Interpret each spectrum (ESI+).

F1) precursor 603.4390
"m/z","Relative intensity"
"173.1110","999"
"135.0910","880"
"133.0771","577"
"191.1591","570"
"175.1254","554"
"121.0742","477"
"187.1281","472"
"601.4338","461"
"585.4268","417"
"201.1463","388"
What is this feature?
Ion formula probably C36H55N6O2+. Retention time: 6.1 min.

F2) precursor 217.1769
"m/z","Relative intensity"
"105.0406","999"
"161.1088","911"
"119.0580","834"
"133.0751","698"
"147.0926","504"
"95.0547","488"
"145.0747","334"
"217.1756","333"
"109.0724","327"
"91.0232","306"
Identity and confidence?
Not annotated. Retention time: 6.1 min.

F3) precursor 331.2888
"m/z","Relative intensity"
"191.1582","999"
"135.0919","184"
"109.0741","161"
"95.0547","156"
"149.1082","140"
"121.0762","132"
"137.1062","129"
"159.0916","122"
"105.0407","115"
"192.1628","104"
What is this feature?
Fragments with one fitting formula: 121.0762 C7H9N2+. Retention time: 6.2 min.

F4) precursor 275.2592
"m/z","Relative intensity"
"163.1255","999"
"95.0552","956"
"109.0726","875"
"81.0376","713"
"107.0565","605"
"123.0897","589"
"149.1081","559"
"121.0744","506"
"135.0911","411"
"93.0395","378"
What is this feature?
Not annotated. Retention time: 6.2 min.

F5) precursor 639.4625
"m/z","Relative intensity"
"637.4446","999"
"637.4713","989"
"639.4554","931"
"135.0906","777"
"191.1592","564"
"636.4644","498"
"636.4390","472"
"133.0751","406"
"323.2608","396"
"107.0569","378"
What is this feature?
No annotation. Retention time: 6.2 min.

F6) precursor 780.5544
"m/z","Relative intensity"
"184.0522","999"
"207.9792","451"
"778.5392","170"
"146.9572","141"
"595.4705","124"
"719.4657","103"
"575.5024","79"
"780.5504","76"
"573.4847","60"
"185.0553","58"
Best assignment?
Ion formula probably C42H80NNaO8P+. This ion alone may not settle the call. (p = 0.51). Retention time: 6.4 min.

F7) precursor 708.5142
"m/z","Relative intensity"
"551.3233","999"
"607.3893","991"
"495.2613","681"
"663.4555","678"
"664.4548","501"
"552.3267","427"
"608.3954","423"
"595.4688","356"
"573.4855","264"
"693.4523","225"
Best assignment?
Mass differences fit C2H7N to 663.4555. Retention time: 7.4 min.

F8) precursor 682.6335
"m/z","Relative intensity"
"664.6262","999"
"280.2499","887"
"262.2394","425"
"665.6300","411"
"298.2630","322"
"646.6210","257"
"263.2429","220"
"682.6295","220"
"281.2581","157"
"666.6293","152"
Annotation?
Ion formula probably C42H84NO5+. Retention time: 7.9 min.

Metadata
Organism or sample type: Clitocybe nebularis
Instrument: impact HD
Study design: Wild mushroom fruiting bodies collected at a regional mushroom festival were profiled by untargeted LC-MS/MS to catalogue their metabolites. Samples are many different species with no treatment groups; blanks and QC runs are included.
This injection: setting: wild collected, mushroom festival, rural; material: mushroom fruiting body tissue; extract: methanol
Project: Mount Pisgah Mushrooms 2019 Samples
Tags: Mushrooms, Mount Pisgah
MassIVE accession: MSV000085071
